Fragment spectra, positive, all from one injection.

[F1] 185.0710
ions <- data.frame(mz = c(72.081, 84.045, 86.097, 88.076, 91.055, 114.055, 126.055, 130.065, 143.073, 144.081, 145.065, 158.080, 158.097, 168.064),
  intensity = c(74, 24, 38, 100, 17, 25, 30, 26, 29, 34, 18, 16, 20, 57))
Fragments with one fitting formula: 130.065 C9H8N+, 91.055 C7H7+, 88.076 C4H10NO+, 84.045 C4H6NO+. Retention time: 577 s.

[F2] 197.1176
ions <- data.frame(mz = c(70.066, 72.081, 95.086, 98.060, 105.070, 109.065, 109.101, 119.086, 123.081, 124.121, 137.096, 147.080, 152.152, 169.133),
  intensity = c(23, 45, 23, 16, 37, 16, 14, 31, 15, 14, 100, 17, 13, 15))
Mass differences fit C2H4O2 to 137.096. Fragments with one fitting formula: 137.096 C9H13O+, 123.081 C8H11O+, 119.086 C9H11+, 109.101 C8H13+, 109.065 C7H9O+, 105.070 C8H9+, 95.086 C7H11+. Retention time: 577 s.

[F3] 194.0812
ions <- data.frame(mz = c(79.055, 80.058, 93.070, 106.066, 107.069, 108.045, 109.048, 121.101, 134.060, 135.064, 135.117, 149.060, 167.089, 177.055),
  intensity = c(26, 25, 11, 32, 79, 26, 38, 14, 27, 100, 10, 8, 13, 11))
Tentative composition C10H12NO3+. Retention time: 577 s.

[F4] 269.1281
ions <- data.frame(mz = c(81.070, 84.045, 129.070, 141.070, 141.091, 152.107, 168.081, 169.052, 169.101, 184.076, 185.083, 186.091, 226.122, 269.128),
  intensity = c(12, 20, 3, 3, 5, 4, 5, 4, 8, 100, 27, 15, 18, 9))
Probably not a sample metabolite as such: calcium adduct ion, CaC10H24NO3Na+. Retention time: 578 s.

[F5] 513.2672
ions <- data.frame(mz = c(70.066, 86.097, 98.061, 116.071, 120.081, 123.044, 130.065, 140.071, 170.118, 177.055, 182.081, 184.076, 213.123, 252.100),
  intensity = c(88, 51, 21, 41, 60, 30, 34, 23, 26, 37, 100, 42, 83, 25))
Fragments with one fitting formula: 170.118 C9H16NO2+, 140.071 C7H10NO2+, 130.065 C9H8N+, 123.044 C7H7O2+, 120.081 C8H10N+, 116.071 C5H10NO2+, 98.061 C5H8NO+, 86.097 C5H12N+. Retention time: 578 s.

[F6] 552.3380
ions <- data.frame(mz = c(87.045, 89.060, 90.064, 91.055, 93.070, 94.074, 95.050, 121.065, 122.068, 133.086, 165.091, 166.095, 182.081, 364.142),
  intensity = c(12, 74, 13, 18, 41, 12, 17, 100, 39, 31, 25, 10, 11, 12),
  annotation = c("C4H7O2+", "C4H9O2+", NA, "C7H7+", "C7H9+", NA, "C6H7O+", "C8H9O+", NA, "C6H13O3+", "C10H13O2+", NA, "C9H12NO3+", NA))
[M+NH4]+ of C26H46O11; a weak lead is OCCOCCOCCOCCOCCOCCOCCOCCOCCOCCOc1ccccc1 or something close to it. Class: Phenol ethers. Retention time: 580 s.
Chance of each structure for C26H46O11 [M+NH4]+: OCCOCCOCCOCCOCCOCCOCCOCCOCCOCCOc1ccccc1: 0.42; none of these: 0.58

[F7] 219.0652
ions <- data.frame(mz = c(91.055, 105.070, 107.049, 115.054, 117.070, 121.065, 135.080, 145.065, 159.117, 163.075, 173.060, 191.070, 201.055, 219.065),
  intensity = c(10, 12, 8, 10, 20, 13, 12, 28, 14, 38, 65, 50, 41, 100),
  annotation = c("C7H7+", "C8H9+", "C7H7O+", "C9H7+", "C9H9+", "C8H9O+", "C9H11O+", "C10H9O+", NA, "C10H11O2+", "C11H9O2+", "C11H11O3+", "C12H9O3+", "C12H11O4+ (precursor)"))
C12H11O4+; most likely C12H10O4 as [M+H]+. No structure assigned. Retention time: 582 s.
Chance of each structure for C12H10O4 [M+H]+: Orthosporinin, CC=Cc1cc2cc(O)cc(O)c2c(=O)o1: 0.11; none of these: 0.89

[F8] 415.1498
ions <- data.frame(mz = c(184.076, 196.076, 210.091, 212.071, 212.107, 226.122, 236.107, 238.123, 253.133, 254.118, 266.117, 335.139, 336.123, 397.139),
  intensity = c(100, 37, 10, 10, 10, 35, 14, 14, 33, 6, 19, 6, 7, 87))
Mass differences fit H2O to 397.139, C8H13NO5 to 212.071. Retention time: 584 s.

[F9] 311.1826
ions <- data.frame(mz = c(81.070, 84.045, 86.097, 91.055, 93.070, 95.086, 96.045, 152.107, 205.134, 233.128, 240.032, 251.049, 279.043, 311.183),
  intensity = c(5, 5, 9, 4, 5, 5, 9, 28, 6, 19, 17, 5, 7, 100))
Fragments with one fitting formula: 152.107 C9H14NO+, 96.045 C5H6NO+, 95.086 C7H11+, 93.070 C7H9+, 91.055 C7H7+, 86.097 C5H12N+, 84.045 C4H6NO+, 81.070 C6H9+. Retention time: 584 s.

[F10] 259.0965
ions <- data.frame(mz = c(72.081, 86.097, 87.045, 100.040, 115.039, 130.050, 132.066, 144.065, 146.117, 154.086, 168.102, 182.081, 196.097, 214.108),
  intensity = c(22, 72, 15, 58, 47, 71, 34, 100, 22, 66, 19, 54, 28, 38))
Possibly a dimer of the ion at 130.050. Fragments with one fitting formula: 154.086 C8H12NO2+, 115.039 C5H7O3+, 100.040 C4H6NO2+, 87.045 C4H7O2+, 86.097 C5H12N+, 72.081 C4H10N+. Retention time: 586 s.

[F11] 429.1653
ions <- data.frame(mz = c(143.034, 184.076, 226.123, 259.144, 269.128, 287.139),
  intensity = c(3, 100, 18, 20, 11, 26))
Formula candidates: C22H25N2O7+, score 0.83. The first would be C22H24N2O7 as [M+H]+. If C22H25N2O7+: fragments: 287.139 C16H19N2O3+, 269.128 C16H17N2O2+, 259.144 C15H19N2O2+, 226.123 C15H16NO+, 184.076 C12H10NO+. Retention time: 587 s.

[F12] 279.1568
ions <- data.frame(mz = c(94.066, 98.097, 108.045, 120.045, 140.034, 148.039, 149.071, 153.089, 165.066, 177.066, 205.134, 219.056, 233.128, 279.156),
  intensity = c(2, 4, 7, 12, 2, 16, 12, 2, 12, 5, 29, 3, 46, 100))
Tentative composition C14H24NaO4+. A better scan would help confirm this. Much of the strong signal is not assigned to this ion. Retention time: 588 s.

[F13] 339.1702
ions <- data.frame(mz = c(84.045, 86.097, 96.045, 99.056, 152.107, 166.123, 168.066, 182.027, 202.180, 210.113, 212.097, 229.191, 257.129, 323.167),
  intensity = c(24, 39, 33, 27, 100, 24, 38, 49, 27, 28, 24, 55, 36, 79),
  annotation = c("C4H6NO+", "C5H12N+", "C5H6NO+", "C4H7N2O+", "C9H14NO+", "C10H16NO+", "C8H10NO3+", NA, NA, "C11H16NO3+", NA, NA, "C15H17N2O2+", NA))
Tentative composition C20H23N2O3+. This ion alone may not settle the call. Retention time: 590 s.

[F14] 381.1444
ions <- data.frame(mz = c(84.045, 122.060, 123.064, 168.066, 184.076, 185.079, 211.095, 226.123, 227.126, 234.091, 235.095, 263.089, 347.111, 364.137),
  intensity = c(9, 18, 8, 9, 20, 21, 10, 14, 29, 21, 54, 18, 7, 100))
Fragments with one fitting formula: 168.066 C8H10NO3+, 122.060 C7H8NO+, 84.045 C4H6NO+. Retention time: 592 s.

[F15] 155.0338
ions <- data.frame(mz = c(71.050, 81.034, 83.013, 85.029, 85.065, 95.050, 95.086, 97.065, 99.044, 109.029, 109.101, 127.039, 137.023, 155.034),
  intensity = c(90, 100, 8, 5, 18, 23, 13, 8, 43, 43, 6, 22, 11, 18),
  annotation = c("C4H7O+", "C5H5O+", "C4H3O2+", "C4H5O2+", NA, NA, NA, NA, "C5H7O2+", "C6H5O2+", NA, "C6H7O3+", "C7H5O3+", "C7H7O4+ (precursor)"))
Likely patulin, O=C1C=C2C(=CCOC2O)O1 or a close isomer (C7H6O4, [M+H]+). Retention time: 593 s.
Chance of each structure for C7H6O4 [M+H]+: patulin, O=C1C=C2C(=CCOC2O)O1: 0.49; neopatulin, O=C1C=C2COC(O)C=C2O1: 0.06; none of these: 0.45

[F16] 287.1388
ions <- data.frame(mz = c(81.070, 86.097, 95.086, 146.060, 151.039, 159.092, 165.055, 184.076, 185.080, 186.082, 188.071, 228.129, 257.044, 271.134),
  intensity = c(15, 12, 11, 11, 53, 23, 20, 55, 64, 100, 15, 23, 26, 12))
Fragments with one fitting formula: 159.092 C10H11N2+, 151.039 C8H7O3+, 146.060 C9H8NO+, 95.086 C7H11+, 86.097 C5H12N+, 81.070 C6H9+. Retention time: 594 s.

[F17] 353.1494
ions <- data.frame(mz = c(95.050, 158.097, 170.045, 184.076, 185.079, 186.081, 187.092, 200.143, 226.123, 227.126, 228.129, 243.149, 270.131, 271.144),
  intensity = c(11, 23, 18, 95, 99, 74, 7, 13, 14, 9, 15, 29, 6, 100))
Fragments with one fitting formula: 158.097 C11H12N+, 95.050 C6H7O+. Retention time: 594 s.

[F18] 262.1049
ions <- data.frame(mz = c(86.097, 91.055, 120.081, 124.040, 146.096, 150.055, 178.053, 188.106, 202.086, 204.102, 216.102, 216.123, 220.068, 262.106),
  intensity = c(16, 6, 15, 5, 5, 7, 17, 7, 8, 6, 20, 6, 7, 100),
  annotation = c("C5H12N+", "C7H7+", "C8H10N+", "C6H6NO2+", "C10H12N+", "C8H8NO2+", NA, "C10H15NNaO+", "C12H12NO2+", "C12H14NO2+", NA, NA, NA, "C12H17NNaO4+ (precursor)"))
Tentative composition C12H17NNaO4+. This ion alone may not settle the call. Retention time: 595 s.

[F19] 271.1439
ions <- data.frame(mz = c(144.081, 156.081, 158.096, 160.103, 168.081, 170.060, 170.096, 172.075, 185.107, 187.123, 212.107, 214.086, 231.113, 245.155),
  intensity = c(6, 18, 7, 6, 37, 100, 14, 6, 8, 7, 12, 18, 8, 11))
Formula candidates: C16H19N2O2+, score 0.72. The first would be C16H18N2O2 as [M+H]+. If C16H19N2O2+: fragments: 231.113 C13H15N2O2+, 214.086 C13H12NO2+, 212.107 C14H14NO+, 187.123 C12H15N2+, 185.107 C12H13N2+, 172.075 C11H10NO+, 170.096 C12H12N+, 170.060 C11H8NO+, 168.081 C12H10N+, 158.096 C11H12N+, 156.081 C11H10N+, 144.081 C10H10N+. Retention time: 596 s.

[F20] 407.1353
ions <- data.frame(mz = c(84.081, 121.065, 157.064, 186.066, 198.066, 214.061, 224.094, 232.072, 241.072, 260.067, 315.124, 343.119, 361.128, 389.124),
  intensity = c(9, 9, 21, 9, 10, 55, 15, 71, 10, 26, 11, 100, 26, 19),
  annotation = c("C5H10N+", "C8H9O+", "C9H7N3+•", "C10H8N3O+", "C11H8N3O+", "C11H8N3O2+", "C14H12N2O+•", "C11H10N3O3+", "C12H9N4O2+", "C12H10N3O4+", NA, "C20H15N4O2+", NA, "C21H17N4O4+"))
C21H19N4O5+; most likely C21H18N4O5 as [M+H]+. No structure assigned. Class: Carboxylic acids and derivatives. Retention time: 597 s.

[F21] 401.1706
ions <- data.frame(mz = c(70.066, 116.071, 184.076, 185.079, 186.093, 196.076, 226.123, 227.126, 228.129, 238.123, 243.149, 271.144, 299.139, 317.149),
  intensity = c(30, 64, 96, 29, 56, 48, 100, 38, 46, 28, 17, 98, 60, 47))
Fragments with one fitting formula: 116.071 C5H10NO2+. Retention time: 598 s.

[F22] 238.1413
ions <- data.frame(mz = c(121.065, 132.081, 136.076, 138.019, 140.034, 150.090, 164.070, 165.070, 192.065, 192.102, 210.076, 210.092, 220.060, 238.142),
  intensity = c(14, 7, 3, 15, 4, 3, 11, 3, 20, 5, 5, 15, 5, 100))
Tentative composition C11H21NNaO3+. This ion alone may not settle the call. Retention time: 598 s.

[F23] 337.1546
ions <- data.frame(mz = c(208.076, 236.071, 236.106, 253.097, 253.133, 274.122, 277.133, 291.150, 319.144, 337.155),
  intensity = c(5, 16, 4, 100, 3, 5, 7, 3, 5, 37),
  annotation = c("C14H10NO+", "C15H10NO2+", NA, "C15H13N2O2+", NA, "C19H16NO+", "C18H17N2O+", NA, NA, "C20H21N2O3+ (precursor)"))
C20H21N2O3+; most likely C20H20N2O3 as [M+H]+. No structure assigned. Retention time: 598 s.

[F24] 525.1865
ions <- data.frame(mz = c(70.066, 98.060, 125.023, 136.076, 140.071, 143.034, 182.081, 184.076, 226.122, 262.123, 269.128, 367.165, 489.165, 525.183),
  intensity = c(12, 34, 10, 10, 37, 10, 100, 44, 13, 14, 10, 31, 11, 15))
Fragments with one fitting formula: 143.034 C6H7O4+, 140.071 C7H10NO2+, 136.076 C8H10NO+, 125.023 C6H5O3+, 98.060 C5H8NO+. Retention time: 599 s.

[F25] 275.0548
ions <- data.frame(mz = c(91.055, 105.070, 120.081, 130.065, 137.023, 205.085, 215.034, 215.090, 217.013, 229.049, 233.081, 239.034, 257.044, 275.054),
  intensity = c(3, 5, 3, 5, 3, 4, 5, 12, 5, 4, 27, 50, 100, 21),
  annotation = c(NA, NA, NA, NA, NA, NA, "C12H7O4+", NA, NA, NA, NA, NA, "C14H9O5+", "C14H11O6+ (precursor)"))
C14H11O6+; most likely C14H10O6 as [M+H]+. No structure assigned. Retention time: 600 s.

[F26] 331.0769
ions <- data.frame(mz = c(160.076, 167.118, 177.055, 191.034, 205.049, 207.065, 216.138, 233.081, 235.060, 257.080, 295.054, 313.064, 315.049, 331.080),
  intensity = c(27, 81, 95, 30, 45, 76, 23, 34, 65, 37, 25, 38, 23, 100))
Formula candidates: C12H15N2O9+, score 0.76. The first would be C12H14N2O9 as [M+H]+. If C12H15N2O9+: fragment formulas: 207.065 C11H11O4+, 205.049 C11H9O4+, 191.034 C10H7O4+, 177.055 C10H9O3+, 160.076 C10H10NO+. Retention time: 603 s.

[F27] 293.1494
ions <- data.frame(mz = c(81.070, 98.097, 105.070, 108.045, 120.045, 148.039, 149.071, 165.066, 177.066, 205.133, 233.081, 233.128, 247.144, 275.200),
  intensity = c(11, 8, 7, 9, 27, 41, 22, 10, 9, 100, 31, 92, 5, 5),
  annotation = c("C6H9+", "C6H12N+", "C8H9+", "C6H6NO+", "C7H6NO+", "C8H6NO2+", "C8H9N2O+", "C8H9N2O2+", "C9H9N2O2+", "C12H17N2O+", "C13H13O4+", "C13H17N2O2+", "C14H19N2O2+", NA))
Tentative composition C15H21N2O4+. Retention time: 603 s.

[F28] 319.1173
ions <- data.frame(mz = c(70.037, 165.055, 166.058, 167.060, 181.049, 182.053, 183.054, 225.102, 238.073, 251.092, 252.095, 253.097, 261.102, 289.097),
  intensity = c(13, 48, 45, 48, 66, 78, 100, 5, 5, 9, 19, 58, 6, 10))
Composition C17H19O6+; not identified further. Much of the strong signal is not assigned to this ion. Retention time: 604 s.

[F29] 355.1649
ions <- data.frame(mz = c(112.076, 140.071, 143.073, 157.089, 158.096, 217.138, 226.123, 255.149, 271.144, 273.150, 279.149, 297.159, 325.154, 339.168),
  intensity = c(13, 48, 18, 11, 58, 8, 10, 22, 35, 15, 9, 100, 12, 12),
  annotation = c("C6H10NO+", "C7H10NO2+", "C10H9N+•", "C11H11N+•", "C11H12N+", NA, "C15H16NO+", NA, "C16H19N2O2+", "C17H21O3+", NA, "C18H21N2O2+", NA, NA))
C20H23N2O4+; most likely C20H22N2O4 as [M+H]+. No structure assigned. A better scan would help confirm this. Retention time: 604 s.

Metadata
Source given for the study: Streptomyces
MS platform: Q Exactive
Sample: genotype: wild type; extract: methanol
Data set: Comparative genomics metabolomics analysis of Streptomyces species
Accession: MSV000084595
